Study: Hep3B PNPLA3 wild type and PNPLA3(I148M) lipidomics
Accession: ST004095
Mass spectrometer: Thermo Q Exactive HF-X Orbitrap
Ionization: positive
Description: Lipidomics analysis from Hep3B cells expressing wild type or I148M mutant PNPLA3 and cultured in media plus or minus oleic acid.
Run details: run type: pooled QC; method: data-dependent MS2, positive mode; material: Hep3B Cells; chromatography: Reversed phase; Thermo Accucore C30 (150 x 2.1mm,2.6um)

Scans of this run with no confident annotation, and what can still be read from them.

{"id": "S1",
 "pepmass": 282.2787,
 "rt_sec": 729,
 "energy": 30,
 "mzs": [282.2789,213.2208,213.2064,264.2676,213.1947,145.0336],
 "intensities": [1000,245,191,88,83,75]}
Ion formula C18H36NO+; adduct and structure open.

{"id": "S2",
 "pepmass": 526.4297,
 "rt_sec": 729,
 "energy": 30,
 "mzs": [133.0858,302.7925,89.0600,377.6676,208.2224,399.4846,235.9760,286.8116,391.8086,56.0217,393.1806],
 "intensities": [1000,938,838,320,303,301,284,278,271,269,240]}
Not annotated.

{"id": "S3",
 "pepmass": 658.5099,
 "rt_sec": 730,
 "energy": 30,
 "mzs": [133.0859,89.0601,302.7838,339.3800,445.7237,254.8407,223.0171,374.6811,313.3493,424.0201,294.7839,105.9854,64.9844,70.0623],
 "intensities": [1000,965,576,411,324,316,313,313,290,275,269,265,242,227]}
No annotation.
